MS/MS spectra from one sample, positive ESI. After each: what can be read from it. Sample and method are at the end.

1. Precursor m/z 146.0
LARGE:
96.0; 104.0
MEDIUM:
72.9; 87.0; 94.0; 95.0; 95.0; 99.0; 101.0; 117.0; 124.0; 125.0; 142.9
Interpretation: Reads as inorganic or metal-containing ion. This scan alone may not settle the call. (p = 0.58). It comes off at 2.4 min.

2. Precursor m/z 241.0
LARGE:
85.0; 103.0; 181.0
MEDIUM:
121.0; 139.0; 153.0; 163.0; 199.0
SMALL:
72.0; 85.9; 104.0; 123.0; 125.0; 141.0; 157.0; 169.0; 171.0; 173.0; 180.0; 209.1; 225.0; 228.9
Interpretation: Reads as inorganic or metal-containing ion. (p = 0.80). It comes off at 3.2 min.

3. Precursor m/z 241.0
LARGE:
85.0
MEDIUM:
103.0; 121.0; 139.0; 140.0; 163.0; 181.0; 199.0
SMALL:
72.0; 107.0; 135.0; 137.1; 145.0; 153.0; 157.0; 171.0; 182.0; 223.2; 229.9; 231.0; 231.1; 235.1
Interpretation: Reads as inorganic or metal-containing ion. (p = 0.80). It comes off at 2.9 min.

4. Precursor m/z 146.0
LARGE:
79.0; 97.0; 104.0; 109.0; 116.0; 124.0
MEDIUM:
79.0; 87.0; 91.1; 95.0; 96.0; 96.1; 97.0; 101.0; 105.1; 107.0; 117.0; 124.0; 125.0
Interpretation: Reads as inorganic or metal-containing ion. This scan alone may not settle the call. (p = 0.74). It comes off at 2.8 min.

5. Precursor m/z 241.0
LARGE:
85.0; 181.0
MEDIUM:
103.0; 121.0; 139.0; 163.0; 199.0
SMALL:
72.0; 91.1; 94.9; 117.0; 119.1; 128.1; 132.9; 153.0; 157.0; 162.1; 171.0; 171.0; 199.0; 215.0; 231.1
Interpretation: Reads as inorganic or metal-containing ion. (p = 0.80). It comes off at 2.6 min.

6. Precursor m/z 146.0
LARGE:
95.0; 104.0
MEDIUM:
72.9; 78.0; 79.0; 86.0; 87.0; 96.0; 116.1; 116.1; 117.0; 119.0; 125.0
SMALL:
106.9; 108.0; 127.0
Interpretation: Reads as inorganic or metal-containing ion. This scan alone may not settle the call. (p = 0.74). It comes off at 2.7 min.

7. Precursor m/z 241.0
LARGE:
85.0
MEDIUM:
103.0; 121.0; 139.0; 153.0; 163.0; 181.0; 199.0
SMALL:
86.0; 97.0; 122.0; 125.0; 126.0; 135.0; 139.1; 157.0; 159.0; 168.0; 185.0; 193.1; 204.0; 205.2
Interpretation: Reads as inorganic or metal-containing ion. (p = 0.80). It comes off at 3.3 min.

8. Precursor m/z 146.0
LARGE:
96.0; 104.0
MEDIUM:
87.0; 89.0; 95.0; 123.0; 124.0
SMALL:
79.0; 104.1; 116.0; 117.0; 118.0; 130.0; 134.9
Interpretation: Reads as inorganic or metal-containing ion. This scan alone may not settle the call. (p = 0.54). It comes off at 2.4 min.

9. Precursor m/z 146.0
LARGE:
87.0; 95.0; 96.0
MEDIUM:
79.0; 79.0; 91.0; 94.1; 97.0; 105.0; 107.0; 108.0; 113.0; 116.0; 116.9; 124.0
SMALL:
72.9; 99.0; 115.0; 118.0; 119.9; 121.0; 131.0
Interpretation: Reads as inorganic or metal-containing ion. This scan alone may not settle the call. (p = 0.71). It comes off at 2.6 min.

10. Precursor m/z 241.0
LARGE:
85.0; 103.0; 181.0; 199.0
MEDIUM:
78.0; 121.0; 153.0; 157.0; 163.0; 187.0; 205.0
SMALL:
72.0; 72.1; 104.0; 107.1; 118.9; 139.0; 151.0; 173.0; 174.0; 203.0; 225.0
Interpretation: Reads as inorganic or metal-containing ion. (p = 0.80). It comes off at 3.3 min.

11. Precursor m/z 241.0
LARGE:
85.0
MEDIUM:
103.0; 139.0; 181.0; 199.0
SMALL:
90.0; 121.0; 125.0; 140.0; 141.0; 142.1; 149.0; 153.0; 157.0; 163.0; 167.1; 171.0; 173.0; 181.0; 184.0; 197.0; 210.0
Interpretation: Reads as inorganic or metal-containing ion. (p = 0.80). It comes off at 2.3 min.

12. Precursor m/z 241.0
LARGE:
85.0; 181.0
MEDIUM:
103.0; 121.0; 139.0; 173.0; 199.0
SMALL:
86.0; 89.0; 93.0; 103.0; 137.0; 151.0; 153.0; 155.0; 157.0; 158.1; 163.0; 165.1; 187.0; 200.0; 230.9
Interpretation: Reads as inorganic or metal-containing ion. (p = 0.80). It comes off at 2.6 min.

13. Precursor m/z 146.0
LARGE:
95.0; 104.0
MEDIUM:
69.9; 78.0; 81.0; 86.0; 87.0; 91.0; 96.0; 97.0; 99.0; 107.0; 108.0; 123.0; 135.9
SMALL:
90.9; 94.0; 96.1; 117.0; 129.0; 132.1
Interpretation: Reads as inorganic or metal-containing ion. This scan alone may not settle the call. (p = 0.57). It comes off at 2.2 min.

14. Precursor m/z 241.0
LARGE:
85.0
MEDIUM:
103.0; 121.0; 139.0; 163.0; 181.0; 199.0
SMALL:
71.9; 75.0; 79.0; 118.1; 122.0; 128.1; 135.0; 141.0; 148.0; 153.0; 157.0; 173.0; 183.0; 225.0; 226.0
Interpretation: Reads as inorganic or metal-containing ion. (p = 0.80). It comes off at 3.1 min.

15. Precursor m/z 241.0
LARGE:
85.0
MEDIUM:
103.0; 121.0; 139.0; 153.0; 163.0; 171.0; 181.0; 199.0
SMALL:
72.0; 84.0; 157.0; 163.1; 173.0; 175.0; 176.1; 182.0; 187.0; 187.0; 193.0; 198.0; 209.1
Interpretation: Reads as inorganic or metal-containing ion. (p = 0.80). It comes off at 2.9 min.

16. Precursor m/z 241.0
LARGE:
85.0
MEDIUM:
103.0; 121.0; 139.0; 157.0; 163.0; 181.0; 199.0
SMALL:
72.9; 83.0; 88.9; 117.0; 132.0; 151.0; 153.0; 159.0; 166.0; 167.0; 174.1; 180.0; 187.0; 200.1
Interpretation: Reads as inorganic or metal-containing ion. (p = 0.80). It comes off at 3.3 min.

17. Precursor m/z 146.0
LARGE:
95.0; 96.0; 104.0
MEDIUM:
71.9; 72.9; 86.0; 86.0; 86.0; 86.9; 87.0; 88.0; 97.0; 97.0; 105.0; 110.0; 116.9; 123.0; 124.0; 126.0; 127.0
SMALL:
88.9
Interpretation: Reads as inorganic or metal-containing ion. This scan alone may not settle the call. (p = 0.76). It comes off at 2.9 min.

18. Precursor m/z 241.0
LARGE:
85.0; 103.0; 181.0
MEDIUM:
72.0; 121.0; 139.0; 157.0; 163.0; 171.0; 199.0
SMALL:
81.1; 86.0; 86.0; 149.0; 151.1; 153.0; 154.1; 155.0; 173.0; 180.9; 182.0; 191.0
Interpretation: Reads as inorganic or metal-containing ion. (p = 0.80). It comes off at 2.9 min.

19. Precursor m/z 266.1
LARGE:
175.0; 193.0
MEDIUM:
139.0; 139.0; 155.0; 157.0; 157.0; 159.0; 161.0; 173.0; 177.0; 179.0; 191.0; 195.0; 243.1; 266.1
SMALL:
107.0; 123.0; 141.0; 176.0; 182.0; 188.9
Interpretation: Best ion formula, uncertain: C17H16NO2+. May be an in-source fragment. It comes off at 2.9 min.

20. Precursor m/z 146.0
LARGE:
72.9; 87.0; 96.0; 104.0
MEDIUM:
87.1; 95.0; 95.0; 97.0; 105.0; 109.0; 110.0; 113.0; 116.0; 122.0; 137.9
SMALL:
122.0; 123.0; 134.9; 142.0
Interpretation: Reads as inorganic or metal-containing ion. This scan alone may not settle the call. (p = 0.66). It comes off at 2.2 min.

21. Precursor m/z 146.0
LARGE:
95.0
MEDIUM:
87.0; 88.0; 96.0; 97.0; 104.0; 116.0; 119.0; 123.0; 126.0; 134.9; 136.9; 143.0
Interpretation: Reads as inorganic or metal-containing ion. This scan alone may not settle the call. (p = 0.56). It comes off at 2.2 min.

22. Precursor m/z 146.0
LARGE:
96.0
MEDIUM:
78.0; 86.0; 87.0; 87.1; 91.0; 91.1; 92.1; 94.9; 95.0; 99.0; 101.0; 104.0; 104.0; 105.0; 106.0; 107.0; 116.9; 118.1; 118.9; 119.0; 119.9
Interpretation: Reads as inorganic or metal-containing ion. This scan alone may not settle the call. (p = 0.70). It comes off at 2.1 min.

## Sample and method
Instrument: Maxis II HD Bruker q-TOF
Run type: blank
Dataset: NIH NPAC ACONN Natural Products 2179 Standards analyzed by untargeted LC-MS/MS in positive ion mode part 2
Keywords: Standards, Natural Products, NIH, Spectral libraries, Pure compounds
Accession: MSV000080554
